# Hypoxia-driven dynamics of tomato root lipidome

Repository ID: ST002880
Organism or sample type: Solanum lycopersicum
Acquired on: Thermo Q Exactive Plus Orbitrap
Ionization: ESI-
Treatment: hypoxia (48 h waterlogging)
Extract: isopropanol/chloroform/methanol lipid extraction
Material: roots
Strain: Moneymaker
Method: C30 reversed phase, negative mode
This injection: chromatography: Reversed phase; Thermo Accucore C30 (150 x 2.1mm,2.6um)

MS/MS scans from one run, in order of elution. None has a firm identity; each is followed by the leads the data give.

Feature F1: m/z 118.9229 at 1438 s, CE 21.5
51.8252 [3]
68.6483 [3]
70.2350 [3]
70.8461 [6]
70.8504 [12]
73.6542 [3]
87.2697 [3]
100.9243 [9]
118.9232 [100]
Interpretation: Reads as inorganic or metal-containing ion. A better scan would help confirm this. The spectrum may be mixed.

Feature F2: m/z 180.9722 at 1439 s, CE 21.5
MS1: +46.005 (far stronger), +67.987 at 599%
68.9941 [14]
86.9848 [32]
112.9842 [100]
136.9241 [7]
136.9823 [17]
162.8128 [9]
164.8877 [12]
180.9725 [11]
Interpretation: Reads as inorganic or metal-containing ion.

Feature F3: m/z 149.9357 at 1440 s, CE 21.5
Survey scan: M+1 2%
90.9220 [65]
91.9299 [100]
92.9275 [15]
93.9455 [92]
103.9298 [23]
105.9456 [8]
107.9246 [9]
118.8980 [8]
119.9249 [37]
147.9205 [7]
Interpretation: Reads as inorganic or metal-containing ion.

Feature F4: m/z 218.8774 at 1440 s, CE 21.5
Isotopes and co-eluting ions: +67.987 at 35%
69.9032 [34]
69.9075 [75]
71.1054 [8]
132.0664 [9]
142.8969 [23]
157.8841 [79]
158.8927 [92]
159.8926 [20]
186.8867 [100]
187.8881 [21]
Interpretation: Reads as inorganic or metal-containing ion.

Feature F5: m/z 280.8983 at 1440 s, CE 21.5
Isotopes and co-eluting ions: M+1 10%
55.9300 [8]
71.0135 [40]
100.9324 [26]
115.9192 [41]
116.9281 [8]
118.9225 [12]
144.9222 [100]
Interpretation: Reads as inorganic or metal-containing ion.

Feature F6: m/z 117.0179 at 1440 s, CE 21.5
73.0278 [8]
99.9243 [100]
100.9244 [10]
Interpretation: Reads as inorganic or metal-containing ion. The spectrum may be mixed.

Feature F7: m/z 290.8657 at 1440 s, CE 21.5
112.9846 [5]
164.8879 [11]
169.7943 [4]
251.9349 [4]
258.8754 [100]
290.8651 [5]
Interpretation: Reads as inorganic or metal-containing ion. A better scan would help confirm this.

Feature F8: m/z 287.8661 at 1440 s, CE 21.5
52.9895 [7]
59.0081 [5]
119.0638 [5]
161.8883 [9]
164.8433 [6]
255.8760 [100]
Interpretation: Reads as inorganic or metal-containing ion.

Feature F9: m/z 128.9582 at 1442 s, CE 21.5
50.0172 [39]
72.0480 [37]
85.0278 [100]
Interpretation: Reads as inorganic or metal-containing ion. A better scan would help confirm this. The spectrum may be mixed.

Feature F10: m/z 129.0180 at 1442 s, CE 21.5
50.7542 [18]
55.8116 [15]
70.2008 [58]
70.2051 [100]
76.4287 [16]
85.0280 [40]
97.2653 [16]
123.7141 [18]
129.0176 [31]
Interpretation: Reads as inorganic or metal-containing ion. A better scan would help confirm this. The spectrum may be mixed.

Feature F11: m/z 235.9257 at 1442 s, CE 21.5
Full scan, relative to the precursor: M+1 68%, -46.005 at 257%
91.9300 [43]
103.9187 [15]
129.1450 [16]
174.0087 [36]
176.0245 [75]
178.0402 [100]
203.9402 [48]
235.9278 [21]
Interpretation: Reads as inorganic or metal-containing ion. A better scan would help confirm this.

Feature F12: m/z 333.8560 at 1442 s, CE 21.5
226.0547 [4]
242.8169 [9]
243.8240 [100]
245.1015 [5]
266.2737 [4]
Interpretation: Reads as inorganic or metal-containing ion.

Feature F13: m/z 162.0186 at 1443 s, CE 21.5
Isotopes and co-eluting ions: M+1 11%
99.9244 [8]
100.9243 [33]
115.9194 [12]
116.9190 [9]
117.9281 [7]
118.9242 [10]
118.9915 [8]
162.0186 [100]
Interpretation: Reads as inorganic or metal-containing ion.

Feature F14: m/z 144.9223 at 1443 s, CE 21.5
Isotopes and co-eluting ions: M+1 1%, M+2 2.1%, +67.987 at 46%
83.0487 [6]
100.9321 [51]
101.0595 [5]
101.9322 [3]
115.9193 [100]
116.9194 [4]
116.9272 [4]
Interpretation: Reads as inorganic or metal-containing ion.

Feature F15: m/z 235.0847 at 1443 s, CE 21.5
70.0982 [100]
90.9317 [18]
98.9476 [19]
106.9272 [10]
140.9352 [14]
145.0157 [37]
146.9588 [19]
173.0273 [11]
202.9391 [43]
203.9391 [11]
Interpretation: Reads as inorganic or metal-containing ion. A better scan would help confirm this.
